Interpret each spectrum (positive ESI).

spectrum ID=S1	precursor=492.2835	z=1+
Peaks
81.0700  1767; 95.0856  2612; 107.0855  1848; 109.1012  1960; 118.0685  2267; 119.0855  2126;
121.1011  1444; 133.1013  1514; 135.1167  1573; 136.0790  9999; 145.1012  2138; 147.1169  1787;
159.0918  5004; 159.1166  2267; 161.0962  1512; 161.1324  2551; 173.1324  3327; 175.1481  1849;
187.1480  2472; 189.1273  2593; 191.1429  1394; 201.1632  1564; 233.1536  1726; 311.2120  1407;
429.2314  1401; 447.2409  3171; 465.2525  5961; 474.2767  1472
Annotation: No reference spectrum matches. Formula: undetermined. By mass alone: 173.1324 C13H17+, 161.1324 C12H17+, 159.1166 C12H15+, 159.0918 C10H11N2+, 147.1169 C11H15+, 145.1012 C11H13+, 135.1167 C10H15+, 133.1013 C10H13+, 121.1011 C9H13+, 119.0855 C9H11+, 109.1012 C8H13+, 107.0855 C8H11+, 95.0856 C7H11+, 81.0700 C6H9+. RT = 3.9 min

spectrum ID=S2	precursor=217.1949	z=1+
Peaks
55.0548  668 = C4H7+; 56.9652  2072; 57.0703  586 = C4H9+; 67.0545  1219 = C5H7+; 69.0702  657 = C5H9+; 81.0699  1748 = C6H9+;
83.0856  616 = C6H11+; 91.0543  1678 = C7H7+; 93.0701  1461 = C7H9+; 95.0857  2541 = C7H11+; 105.0698  1417 = C8H9+; 107.0857  1639 = C8H11+;
109.1011  1779 = C8H13+; 119.0854  2180 = C9H11+ loss of C7H14; 121.1012  3379 = C9H13+ loss of C7H12; 123.1165  1026 = C9H15+ loss of C7H10; 131.0851  355 = C10H11+ loss of C6H14; 133.1011  3208 = C10H13+ loss of C6H12;
135.1168  2342 = C10H15+ loss of C6H10; 147.1166  2925 = C11H15+ loss of C5H10; 159.1171  457 = C12H15+ loss of C4H10; 161.1322  2897 = C12H17+ loss of C4H8; 175.1483  643 = C13H19+ loss of C3H6; 186.0797  1603;
195.0852  5537; 200.1281  367; 201.0919  417; 217.1950  9999 = C16H25+ (precursor)
Annotation: Composition C16H25+; not identified further. RT = 3.9 min

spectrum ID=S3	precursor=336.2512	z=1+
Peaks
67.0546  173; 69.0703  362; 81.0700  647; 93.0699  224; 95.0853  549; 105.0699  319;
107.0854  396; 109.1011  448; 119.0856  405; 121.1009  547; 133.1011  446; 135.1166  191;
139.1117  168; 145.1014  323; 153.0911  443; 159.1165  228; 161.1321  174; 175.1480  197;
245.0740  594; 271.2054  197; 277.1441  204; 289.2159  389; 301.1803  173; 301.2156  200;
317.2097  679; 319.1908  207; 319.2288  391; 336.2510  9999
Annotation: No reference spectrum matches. Formula: undetermined. Losses from the precursor: H2O + NH3 to 301.2156. By mass alone: 161.1321 C12H17+, 159.1165 C12H15+, 135.1166 C10H15+, 133.1011 C10H13+, 121.1009 C9H13+, 119.0856 C9H11+, 109.1011 C8H13+, 107.0854 C8H11+, 105.0699 C8H9+, 95.0853 C7H11+, 93.0699 C7H9+, 81.0700 C6H9+, 69.0703 C5H9+, 67.0546 C5H7+. RT = 4.1 min

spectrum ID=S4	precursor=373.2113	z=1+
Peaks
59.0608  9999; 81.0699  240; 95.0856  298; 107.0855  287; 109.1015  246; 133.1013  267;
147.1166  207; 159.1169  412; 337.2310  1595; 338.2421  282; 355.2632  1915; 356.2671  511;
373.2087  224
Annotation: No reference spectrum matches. Tentative formulas, best first: C21H29N2O4+ (72% of fragment height). By mass alone: 59.0608 C2H7N2+. RT = 4.6 min

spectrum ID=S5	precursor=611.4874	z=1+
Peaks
55.0547  1010 = C4H7+; 67.0545  5639 = C5H7+; 69.0702  1847 = C5H9+; 79.0544  1449 = C6H7+; 81.0700  9999 = C6H9+; 83.0856  1887 = C6H11+;
93.0699  2201 = C7H9+; 95.0855  9740 = C7H11+; 97.1012  1116 = C7H13+; 105.0700  1050 = C8H9+; 107.0854  2069 = C8H11+; 109.1011  5688 = C8H13+;
119.0854  1440 = C9H11+; 121.1011  3459 = C9H13+; 123.1167  2766 = C9H15+; 133.1012  1590 = C10H13+; 135.1167  2656 = C10H15+; 137.1325  1412 = C10H17+;
145.1012  1199 = C11H13+; 147.1167  1888 = C11H15+; 149.1324  1445 = C11H17+; 161.1323  1943 = C12H17+; 243.2105  1378 = C18H27+; 261.2209  3440 = C18H29O+;
279.2312  7748 = C18H31O2+; 280.2354  1248; 297.2415  1770 = C18H33O3+; 611.4887  3022 = C36H67O7+ (precursor)
Annotation: Best ion formula, uncertain: C36H67O7+. RT = 4.7 min.
Chance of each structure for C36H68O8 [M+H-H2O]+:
- CCCCCC=CCC(O)C(O)CCCCCCCC(=O)OC(CCCCCCCC(=O)O)C(O)CCCCCCCCO (in silico) (0.07)
- CCCCCC=CCC(O)C(O)CCCCCCCC(=O)OC(CCCCCCCC(=O)O)C(O)CC(O)CCCCCC (in silico) (0.06)
- something else (0.87)

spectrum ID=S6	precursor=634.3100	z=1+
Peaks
67.0546  2212 = C5H7+; 76.0217  7480 = C2H6NS+; 79.0544  2406 = C6H7+; 81.0700  2081 = C6H9+; 85.0284  2597 = C4H5O2+; 91.0541  2988 = C7H7+;
93.0699  2973 = C7H9+; 95.0856  1996 = C7H11+; 105.0698  2103 = C8H9+; 107.0856  1144 = C8H11+; 109.1012  1085 = C8H13+; 116.0163  1857 = C4H6NOS+;
117.0698  1837 = C9H9+; 119.0854  2043 = C9H11+; 121.1011  1193 = C9H13+; 129.0699  1554 = C10H9+; 130.0497  2209 = C5H8NO3+; 131.0856  2644 = C10H11+;
133.1011  1433 = C10H13+; 143.0855  1246 = C11H11+; 144.0114  2339 = C5H6NO2S+; 145.0607  879 = C5H9N2O3+; 145.1009  1078 = C11H13+; 157.1004  1083 = C12H13+;
159.1167  1050 = C12H15+; 162.0218  9281 = C5H8NO3S+; 179.0484  9999; 233.0598  1210
Annotation: Tentatively CCCCCCCCCC=CC=CC=C(C=CC=CC=CC(=O)O)NC(CCC(=O)NC(CS)C(=O)NCC(=O)O)C(=O)O or a related isomer (C32H47N3O8S, [M+H]+). Class: Carboxylic acids and derivatives. RT = 4.8 min.
Chance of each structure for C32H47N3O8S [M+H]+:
- CCCCCCC(CCC=CC=CC=CC=CC=CC=CC(=O)O)NC(CCC(=O)NC(CS)C(=O)NCC(=O)O)C(=O)O (0.07)
- CCCCCCCCCC=CC=CC=C(C=CC=CC=CC(=O)O)NC(CCC(=O)NC(CS)C(=O)NCC(=O)O)C(=O)O (0.06)
- CCCCCCC(CCC=CC=CC=CC=CC=CC=CC(=O)O)N(CC(=O)O)C(=O)C(CS)NC(=O)CCC(N)C(=O)O (0.05)
- CCCCCCCCCC=CC=CC=C(C=CC=CC=CC(=O)O)N(CC(=O)O)C(=O)C(CS)NC(=O)CCC(N)C(=O)O (0.03)
- something else (0.79)

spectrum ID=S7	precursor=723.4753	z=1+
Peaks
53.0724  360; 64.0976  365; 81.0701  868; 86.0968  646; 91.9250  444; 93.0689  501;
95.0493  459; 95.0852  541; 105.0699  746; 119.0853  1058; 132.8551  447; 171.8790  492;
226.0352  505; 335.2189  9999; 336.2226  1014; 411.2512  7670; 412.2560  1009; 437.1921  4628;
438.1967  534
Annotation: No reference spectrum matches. Formula: undetermined. By mass alone: 119.0853 C9H11+, 105.0699 C8H9+, 95.0852 C7H11+, 93.0689 C7H9+, 86.0968 C5H12N+, 81.0701 C6H9+. RT = 4.8 min

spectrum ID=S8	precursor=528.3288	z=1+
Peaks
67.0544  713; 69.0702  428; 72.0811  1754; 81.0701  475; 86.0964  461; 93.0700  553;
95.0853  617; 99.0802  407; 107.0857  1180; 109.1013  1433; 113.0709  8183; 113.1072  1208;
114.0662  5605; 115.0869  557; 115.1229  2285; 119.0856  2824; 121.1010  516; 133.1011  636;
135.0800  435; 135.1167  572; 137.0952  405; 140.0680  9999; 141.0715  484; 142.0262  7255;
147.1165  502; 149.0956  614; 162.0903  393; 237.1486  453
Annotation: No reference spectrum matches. Formula: undetermined. By mass alone: 147.1165 C11H15+, 135.1167 C10H15+, 133.1011 C10H13+, 121.1010 C9H13+, 119.0856 C9H11+, 115.1229 C6H15N2+, 115.0869 C5H11N2O+, 113.1072 C6H13N2+, 113.0709 C5H9N2O+, 109.1013 C8H13+, 107.0857 C8H11+, 95.0853 C7H11+, 93.0700 C7H9+, 72.0811 C4H10N+, 67.0544 C5H7+. RT = 4.8 min

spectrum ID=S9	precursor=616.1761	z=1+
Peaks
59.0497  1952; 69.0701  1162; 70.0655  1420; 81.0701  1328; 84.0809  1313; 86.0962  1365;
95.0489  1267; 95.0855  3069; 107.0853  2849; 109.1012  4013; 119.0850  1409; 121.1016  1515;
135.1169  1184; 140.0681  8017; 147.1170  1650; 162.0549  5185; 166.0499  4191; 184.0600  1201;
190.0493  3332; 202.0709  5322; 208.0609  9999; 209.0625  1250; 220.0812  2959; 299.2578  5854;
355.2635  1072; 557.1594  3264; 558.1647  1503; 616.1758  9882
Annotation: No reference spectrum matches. Formula: undetermined. By mass alone: 147.1170 C11H15+, 135.1169 C10H15+, 121.1016 C9H13+, 119.0850 C9H11+, 109.1012 C8H13+, 107.0853 C8H11+, 95.0855 C7H11+, 86.0962 C5H12N+, 84.0809 C5H10N+, 81.0701 C6H9+, 70.0655 C4H8N+, 69.0701 C5H9+, 59.0497 C3H7O+. RT = 4.9 min

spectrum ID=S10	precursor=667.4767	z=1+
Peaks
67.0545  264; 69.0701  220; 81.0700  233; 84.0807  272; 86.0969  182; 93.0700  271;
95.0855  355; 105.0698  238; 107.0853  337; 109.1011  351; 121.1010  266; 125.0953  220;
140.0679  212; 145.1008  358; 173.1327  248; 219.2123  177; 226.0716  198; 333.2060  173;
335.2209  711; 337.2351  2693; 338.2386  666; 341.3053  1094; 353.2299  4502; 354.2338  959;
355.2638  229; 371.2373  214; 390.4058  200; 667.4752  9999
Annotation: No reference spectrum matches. Formula: undetermined. By mass alone: 173.1327 C13H17+, 145.1008 C11H13+, 121.1010 C9H13+, 109.1011 C8H13+, 107.0853 C8H11+, 105.0698 C8H9+, 95.0855 C7H11+, 93.0700 C7H9+, 84.0807 C5H10N+, 81.0700 C6H9+, 67.0545 C5H7+. RT = 5.0 min

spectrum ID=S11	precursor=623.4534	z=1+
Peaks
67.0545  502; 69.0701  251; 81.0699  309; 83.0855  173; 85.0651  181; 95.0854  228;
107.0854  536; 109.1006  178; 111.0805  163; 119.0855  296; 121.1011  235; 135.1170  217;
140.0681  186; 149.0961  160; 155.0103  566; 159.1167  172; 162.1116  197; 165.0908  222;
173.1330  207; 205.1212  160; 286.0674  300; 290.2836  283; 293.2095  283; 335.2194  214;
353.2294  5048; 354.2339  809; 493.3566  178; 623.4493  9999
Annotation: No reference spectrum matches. Formula: undetermined. By mass alone: 119.0855 C9H11+, 107.0854 C8H11+, 81.0699 C6H9+, 67.0545 C5H7+. RT = 5.1 min

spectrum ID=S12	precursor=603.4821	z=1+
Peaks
67.0546  1415 = C5H7+; 69.0701  808 = C5H9+; 81.0700  3039 = C6H9+; 83.0857  691 = C6H11+; 93.0699  644 = C7H9+; 95.0855  3181 = C7H11+;
97.1012  785 = C7H13+; 107.0856  795 = C8H11+; 109.1012  2617 = C8H13+; 111.1169  495 = C8H15+; 121.1011  1172 = C9H13+; 123.1167  1503 = C9H15+;
133.1012  715 = C10H13+; 135.1167  1278 = C10H15+; 137.1324  745 = C10H17+; 147.1168  946 = C11H15+; 161.1323  885 = C12H17+; 165.1276  521 = C11H17O+;
179.1431  541 = C12H19O+; 230.0423  706; 243.2105  784 = C18H27+; 253.2158  527 = C16H29O2+; 261.2210  2257 = C18H29O+; 279.2312  9999 = C18H31O2+;
280.2349  1831; 297.2416  5629 = C18H33O3+; 298.2453  981; 333.2627  493 = C18H37O5+
Annotation: C34H67O8+; most likely C34H66O8 as [M+H]+. No structure assigned. Class: Fatty Acyls. RT = 5.1 min

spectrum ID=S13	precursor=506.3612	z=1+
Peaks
60.0812  408 = C3H10N+; 81.0701  235; 86.0965  1189 = C5H12N+; 95.0857  282; 104.1070  9999 = C5H14NO+; 105.1102  513;
109.1013  228; 124.9998  674 = C2H6O4P+; 184.0732  1440 = C5H15NO4P+; 506.3608  1052 = C26H53NO6P+ (precursor)
Annotation: Likely the lipid LPC O-18:2 (C26H52NO6P, [M+H]+). RT = 5.1 min

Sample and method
Sample origin: Mus musculus
Mass spectrometer: Q Exactive
Study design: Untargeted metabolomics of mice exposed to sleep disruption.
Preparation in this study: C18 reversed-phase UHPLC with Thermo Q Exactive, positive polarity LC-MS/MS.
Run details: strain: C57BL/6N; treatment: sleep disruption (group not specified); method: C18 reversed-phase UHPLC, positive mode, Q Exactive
Project: ONR MouseStudy
Tags: Sleep disruption
